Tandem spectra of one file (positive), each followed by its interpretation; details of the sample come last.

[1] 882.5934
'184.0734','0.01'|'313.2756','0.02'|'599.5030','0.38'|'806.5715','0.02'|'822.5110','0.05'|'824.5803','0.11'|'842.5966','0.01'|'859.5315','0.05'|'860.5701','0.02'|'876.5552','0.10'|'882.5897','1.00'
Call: Likely the lipid Hex2Cer 34:2;O2 (C46H85NO13, [M+Na]+). Another ion of the same compound would help confirm this. Estimated probability 0.79. RT = 5.3 min.
Fragment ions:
- 882.5897 = C46H85NNaO13+ (precursor)
- 824.5803 = C44H83NNaO11+ (loss of C2H2O2)
- 806.5715 = C44H81NNaO10+ (loss of C2H4O3)
- 313.2756 = C19H37O3+

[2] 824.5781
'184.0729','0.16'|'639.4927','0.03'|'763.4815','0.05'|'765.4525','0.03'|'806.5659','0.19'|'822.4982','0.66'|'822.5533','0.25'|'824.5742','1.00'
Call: Best ion formula, uncertain: C46H83NO9P+. This scan alone may not settle the call. RT = 5.4 min

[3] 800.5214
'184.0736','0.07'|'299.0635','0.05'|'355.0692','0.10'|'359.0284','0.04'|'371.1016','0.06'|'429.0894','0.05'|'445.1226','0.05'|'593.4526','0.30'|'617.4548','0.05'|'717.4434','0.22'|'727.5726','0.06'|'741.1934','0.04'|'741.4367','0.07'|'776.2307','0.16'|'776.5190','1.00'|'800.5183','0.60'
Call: Best ion formula, uncertain: C44H76NNaO8P+. This scan alone may not settle the call. RT = 5.6 min

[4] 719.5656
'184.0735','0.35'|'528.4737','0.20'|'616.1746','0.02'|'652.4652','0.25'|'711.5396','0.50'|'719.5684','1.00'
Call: Best ion formula, uncertain: C39H80N2O7P+. This scan alone may not settle the call. RT = 5.6 min

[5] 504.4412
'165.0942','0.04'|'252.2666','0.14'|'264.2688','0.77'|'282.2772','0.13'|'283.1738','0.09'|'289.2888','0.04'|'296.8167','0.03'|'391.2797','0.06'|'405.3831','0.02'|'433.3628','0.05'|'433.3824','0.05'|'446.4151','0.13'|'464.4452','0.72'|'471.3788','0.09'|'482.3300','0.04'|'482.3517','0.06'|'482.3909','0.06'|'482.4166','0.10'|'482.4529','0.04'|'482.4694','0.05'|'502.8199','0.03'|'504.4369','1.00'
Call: Likely the lipid Cer 30:1;O2 (C30H59NO3, [M+Na]+). Another ion of the same compound would help confirm this. Estimated probability 0.82. RT = 5.6 min.
Fragment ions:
- 504.4369 = C30H59NNaO3+ (precursor)
- 446.4151 = C30H54O2+•
- 433.3628 = C26H50NaO3+ (loss of C4H9N)
- 289.2888 = C21H37+
- 264.2688 = C18H34N+

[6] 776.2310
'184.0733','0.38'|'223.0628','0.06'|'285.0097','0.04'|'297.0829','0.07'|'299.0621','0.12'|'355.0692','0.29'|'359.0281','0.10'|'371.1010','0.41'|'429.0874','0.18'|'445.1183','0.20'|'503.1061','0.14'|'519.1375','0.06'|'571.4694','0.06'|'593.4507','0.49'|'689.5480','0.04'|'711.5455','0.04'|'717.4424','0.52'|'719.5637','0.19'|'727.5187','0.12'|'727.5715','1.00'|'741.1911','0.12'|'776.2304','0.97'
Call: Reads as siloxane background ion. This scan alone may not settle the call. Estimated probability 0.93. RT = 5.6 min

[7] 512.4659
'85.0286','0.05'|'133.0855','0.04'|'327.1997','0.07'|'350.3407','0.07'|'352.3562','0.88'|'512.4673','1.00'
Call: Candidate ion formulas, none certain: C31H62NO4+, score 0.81. If C31H62NO4+: fragments: 352.3562 C23H46NO+, 350.3407 C23H44NO+, 85.0286 C4H5O2+. RT = 5.3 min

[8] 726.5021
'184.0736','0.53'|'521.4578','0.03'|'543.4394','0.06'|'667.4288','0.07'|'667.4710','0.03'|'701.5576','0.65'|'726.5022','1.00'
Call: Best ion formula, uncertain: C38H74NNaO8P+. Another ion of the same compound would help confirm this. RT = 5.4 min

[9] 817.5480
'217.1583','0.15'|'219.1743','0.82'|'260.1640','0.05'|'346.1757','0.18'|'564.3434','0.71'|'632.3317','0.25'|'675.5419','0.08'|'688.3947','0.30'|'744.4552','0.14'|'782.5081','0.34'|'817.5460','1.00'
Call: Likely formula C48H69N3O7 ([M+NH4]+, ion C48H73N4O7+). Likely class: Benzene and substituted derivatives. Estimated probability 0.74. RT = 5.3 min.
Candidates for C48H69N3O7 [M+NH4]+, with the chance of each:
- CC(C)(C)c1cc(Cn2c(=O)n(Cc3cc(C(C)(C)C)c(O)c(C(C)(C)C)c3)c(=O)n(C(O)c3cc(C(C)(C)C)c(O)c(C(C)(C)C)c3)c2=O)cc(C(C)(C)C)c1O (in silico): 0.12
- CC(C)(C)c1cc(Cn2c(=O)n(Cc3cc(C(C)(C)C)c(O)c(C(C)(C)C)c3)c(=O)n(Cc3cc(C(C)(C)C)c(O)c(C(C)(C)CO)c3)c2=O)cc(C(C)(C)C)c1O (in silico): 0.04
- something else: 0.84
Fragment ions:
- 817.5460 = C48H73N4O7+ (precursor)
- 782.5081 = C48H68N3O6+ (loss of H2O + NH3)
- 744.4552 = C44H62N3O7+ (loss of C4H11N)
- 688.3947 = C40H54N3O7+
- 632.3317 = C36H46N3O7+
- 564.3434 = C33H46N3O5+
- 346.1757 = C18H24N3O4+
- 260.1640 = C16H22NO2+
- 219.1743 = C15H23O+
- 217.1583 = C15H21O+

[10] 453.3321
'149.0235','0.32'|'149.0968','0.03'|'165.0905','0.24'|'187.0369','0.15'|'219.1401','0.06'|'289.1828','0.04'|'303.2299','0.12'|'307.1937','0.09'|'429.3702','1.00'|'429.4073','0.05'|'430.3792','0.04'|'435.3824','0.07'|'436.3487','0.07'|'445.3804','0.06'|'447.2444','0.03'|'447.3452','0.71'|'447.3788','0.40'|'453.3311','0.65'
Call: Best ion formula, uncertain: C28H46NaO3+. Another ion of the same compound would help confirm this. Much of the strong signal is not assigned to this ion. RT = 5.5 min

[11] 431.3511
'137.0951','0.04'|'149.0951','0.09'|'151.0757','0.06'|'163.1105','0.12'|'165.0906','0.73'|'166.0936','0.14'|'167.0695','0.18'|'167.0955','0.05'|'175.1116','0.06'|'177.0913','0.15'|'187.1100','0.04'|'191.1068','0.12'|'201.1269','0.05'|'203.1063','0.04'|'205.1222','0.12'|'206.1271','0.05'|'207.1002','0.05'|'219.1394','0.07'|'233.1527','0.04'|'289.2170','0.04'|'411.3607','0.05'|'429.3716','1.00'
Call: Best ion formula, uncertain: C28H47O3+. This scan alone may not settle the call. Estimated probability 0.70. RT = 5.5 min.
Fragment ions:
- 233.1527 = C15H21O2+
- 219.1394 = C14H19O2+
- 207.1002 = C12H15O3+
- 205.1222 = C13H17O2+
- 203.1063 = C13H15O2+
- 201.1269 = C14H17O+
- 191.1068 = C12H15O2+
- 177.0913 = C11H13O2+
- 175.1116 = C12H15O+
- 167.0695 = C9H11O3+
- 165.0906 = C10H13O2+
- 151.0757 = C9H11O2+
- 149.0951 = C10H13O+
- 137.0951 = C9H13O+

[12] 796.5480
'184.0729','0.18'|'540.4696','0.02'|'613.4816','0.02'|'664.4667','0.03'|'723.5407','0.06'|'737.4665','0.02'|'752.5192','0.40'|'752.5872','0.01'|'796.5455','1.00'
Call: Likely formula C44H78NO9P ([M+H]+, ion C44H79NO9P+). Estimated probability 0.73. RT = 5.3 min.
Fragment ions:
- 796.5455 = C44H79NO9P+ (precursor)
- 752.5192 = C42H75NO8P+ (loss of C2H4O)
- 184.0729 = C5H15NO4P+

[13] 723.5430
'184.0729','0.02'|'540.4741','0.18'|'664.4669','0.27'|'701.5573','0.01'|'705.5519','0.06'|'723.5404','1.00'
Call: Likely formula C39H77N2O6P ([M+Na]+, ion C39H77N2NaO6P+). Likely class: Sphingolipids. Estimated probability 0.83. RT = 5.3 min.
Fragment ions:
- 723.5404 = C39H77N2NaO6P+ (precursor)
- 664.4669 = C36H68NNaO6P+ (loss of C3H9N)

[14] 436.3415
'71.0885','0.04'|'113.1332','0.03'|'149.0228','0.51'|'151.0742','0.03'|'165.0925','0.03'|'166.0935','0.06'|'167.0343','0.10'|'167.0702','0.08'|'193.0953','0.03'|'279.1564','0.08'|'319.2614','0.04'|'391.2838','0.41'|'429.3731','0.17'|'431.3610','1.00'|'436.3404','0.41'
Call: Best ion formula, uncertain: C26H46NO4+. RT = 5.5 min

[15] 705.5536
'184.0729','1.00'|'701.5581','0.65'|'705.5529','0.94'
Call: Likely formula C38H77N2O7P ([M+H]+, ion C38H78N2O7P+). Estimated probability 0.80. RT = 5.3 min.
Fragment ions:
- 705.5529 = C38H78N2O7P+ (precursor)
- 184.0729 = C5H15NO4P+

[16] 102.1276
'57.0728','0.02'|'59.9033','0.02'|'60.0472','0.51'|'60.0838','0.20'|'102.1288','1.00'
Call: Best ion formula, uncertain: C6H16N+. RT = 5.6 min

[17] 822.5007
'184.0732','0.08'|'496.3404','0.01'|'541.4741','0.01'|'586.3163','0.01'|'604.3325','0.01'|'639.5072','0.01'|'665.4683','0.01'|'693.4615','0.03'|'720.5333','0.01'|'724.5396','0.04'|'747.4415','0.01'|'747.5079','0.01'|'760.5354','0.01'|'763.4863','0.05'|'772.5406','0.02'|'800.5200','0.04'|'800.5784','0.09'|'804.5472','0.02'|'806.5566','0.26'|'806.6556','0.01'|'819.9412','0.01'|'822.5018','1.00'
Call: Best ion formula, uncertain: C46H74NNaO8P+. Another ion of the same compound would help confirm this. RT = 5.4 min

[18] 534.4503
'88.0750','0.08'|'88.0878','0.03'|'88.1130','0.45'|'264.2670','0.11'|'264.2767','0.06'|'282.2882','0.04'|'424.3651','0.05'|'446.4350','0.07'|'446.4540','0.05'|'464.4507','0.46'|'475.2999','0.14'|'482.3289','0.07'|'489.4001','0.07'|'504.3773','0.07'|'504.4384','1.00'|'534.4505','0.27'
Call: Best ion formula, uncertain: C33H60NO4+. This scan alone may not settle the call. Estimated probability 0.70. RT = 5.6 min.
Fragment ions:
- 534.4505 = C33H60NO4+ (precursor)
- 504.4384 = C32H58NO3+ (loss of CH2O)
- 446.4350 = C30H56NO+ (loss of C3H4O3)
- 264.2670 = C18H34N+
- 88.1130 = C5H14N+
- 88.0750 = C4H10NO+

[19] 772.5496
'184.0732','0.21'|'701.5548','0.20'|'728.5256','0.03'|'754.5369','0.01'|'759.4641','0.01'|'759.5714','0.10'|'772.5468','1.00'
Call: Likely the lipid PC 34:3;O (C42H78NO9P, [M+H]+). RT = 5.4 min

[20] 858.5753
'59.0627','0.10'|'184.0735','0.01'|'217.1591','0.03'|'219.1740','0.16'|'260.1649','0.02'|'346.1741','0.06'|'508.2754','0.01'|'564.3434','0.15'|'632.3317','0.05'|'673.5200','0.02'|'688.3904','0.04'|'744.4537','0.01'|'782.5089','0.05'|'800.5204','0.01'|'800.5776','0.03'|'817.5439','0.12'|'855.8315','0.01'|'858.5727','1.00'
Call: Best ion formula, uncertain: C50H76N5O7+. Another ion of the same compound would help confirm this. Estimated probability 0.72. RT = 5.3 min.
Fragment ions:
- 858.5727 = C50H76N5O7+ (precursor)
- 817.5439 = C48H73N4O7+ (loss of C2H3N)
- 800.5776 = C49H76N4O5+•
- 800.5204 = C48H70N3O7+ (loss of C2H6N2)
- 782.5089 = C48H68N3O6+ (loss of C2H8N2O)
- 744.4537 = C44H62N3O7+
- 632.3317 = C36H46N3O7+
- 260.1649 = C16H22NO2+
- 219.1740 = C15H23O+
- 217.1591 = C15H21O+

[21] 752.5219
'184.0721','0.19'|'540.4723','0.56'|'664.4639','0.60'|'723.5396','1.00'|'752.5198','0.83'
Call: Best ion formula, uncertain: C42H75NO8P+. This scan alone may not settle the call. Estimated probability 0.68. RT = 5.3 min.
Fragment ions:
- 752.5198 = C42H75NO8P+ (precursor)
- 664.4639 = C42H65O4P+•
- 184.0721 = C5H15NO4P+

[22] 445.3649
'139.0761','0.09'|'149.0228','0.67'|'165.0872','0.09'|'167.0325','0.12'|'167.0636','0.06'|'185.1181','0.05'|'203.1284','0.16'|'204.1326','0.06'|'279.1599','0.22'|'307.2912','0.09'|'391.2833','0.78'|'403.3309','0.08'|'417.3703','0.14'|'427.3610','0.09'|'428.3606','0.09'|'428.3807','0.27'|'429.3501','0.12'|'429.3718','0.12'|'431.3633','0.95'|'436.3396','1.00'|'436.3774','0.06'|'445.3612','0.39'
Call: Best ion formula, uncertain: C29H49O3+. This spectrum alone may not be enough to confirm it. Much of the strong signal is not assigned to this ion. RT = 5.5 min

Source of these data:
Organism or sample type: Mus musculus
Material: plasma
Time: 10 months
Treatment: maternal Mediterranean high-fat diet, no BPA
Dataset: Metabolomics Workbench ST000670 - GNPS - Exposure to high fat diets and bisphenol
Keywords: Metabolomics Workbench, ST000670, MS analysis
